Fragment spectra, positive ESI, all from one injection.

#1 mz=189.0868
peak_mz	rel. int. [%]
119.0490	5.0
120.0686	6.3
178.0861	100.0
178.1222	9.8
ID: Ion formula probably C7H13N2O4+. Possibly formed in the source. Some main peaks are unassigned, so the spectrum may be mixed.

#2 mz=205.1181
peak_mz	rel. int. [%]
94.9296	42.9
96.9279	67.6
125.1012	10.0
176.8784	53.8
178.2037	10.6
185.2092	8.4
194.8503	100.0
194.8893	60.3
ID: Ion formula probably C8H17N2O4+. Another ion of the same compound would help confirm this. Some main peaks are unassigned, so the spectrum may be mixed.

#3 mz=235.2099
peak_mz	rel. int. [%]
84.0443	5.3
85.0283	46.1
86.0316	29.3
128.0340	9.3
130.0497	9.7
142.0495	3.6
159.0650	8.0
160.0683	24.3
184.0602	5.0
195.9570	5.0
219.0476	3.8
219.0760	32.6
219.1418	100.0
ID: Formula: undetermined. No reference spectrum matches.

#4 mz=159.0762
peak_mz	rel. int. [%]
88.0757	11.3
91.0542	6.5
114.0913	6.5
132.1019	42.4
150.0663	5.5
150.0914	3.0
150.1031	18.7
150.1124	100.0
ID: By mass alone: 91.0542 C7H7+, 88.0757 C4H10NO+. Formula: undetermined. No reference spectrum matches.

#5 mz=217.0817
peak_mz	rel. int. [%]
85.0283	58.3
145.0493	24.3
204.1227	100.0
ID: Ion formula probably C8H13N2O5+. Possibly formed in the source. Some main peaks are unassigned, so the spectrum may be mixed.

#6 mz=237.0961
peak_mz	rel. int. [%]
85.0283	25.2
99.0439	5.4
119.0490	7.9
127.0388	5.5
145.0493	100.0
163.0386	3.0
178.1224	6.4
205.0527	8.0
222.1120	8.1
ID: Ion formula probably C9H17O7+.
Chance of each structure: OCC(O)COC1OC(CO)C(O)C(O)C1O as [M+H-H2O]+, p=0.29; OCC1OC(OC2CC2O)C(O)C(O)C1O as [M+H]+, p=0.09; other, p=0.62

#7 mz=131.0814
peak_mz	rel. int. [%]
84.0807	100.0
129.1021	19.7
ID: C5H11N2O2+; most likely C5H10N2O2 as [M+H]+. No structure assigned.

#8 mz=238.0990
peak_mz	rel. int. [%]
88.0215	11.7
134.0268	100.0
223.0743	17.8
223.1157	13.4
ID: Ion formula probably C9H17O7+. The selected precursor is its M+1 isotope peak.

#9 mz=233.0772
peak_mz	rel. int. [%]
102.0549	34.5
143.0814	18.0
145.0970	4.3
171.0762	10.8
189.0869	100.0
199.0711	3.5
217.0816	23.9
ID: Neutral losses: CO2 to 189.0869. By mass alone: 171.0762 C7H11N2O3+, 143.0814 C6H11N2O2+, 102.0549 C4H8NO2+. Ranked ion formulas (unconfirmed): C8H13N2O6+ (score 0.76, explains 100%). Top candidate: [M+H]+ of C8H12N2O6. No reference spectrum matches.

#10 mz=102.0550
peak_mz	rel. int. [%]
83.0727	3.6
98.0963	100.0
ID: The ion is C4H8NO2+. Some main peaks are unassigned, so the spectrum may be mixed.

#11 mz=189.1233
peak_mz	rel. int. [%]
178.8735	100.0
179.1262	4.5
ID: Ion formula probably C8H17N2O3+. Some main peaks are unassigned, so the spectrum may be mixed.

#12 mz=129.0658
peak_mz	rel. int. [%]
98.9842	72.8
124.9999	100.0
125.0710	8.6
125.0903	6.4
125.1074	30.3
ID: The ion is C5H9N2O2+. Some main peaks are unassigned, so the spectrum may be mixed.

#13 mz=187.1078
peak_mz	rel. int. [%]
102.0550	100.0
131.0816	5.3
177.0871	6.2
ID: Peaks explained: 131.0816 C5H11N2O2+, 102.0550 C4H8NO2+. C8H15N2O3+; most likely C8H14N2O3 as [M+H]+. No structure assigned.

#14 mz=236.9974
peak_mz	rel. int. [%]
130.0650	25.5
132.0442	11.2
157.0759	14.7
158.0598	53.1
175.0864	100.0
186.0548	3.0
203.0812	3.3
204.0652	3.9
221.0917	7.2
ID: Formula: undetermined. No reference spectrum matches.

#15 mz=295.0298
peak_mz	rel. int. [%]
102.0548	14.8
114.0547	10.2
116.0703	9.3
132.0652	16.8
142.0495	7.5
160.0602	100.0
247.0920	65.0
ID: Formula: undetermined. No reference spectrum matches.

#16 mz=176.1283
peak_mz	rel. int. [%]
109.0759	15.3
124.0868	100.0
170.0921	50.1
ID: Ion formula probably C8H18NO3+.
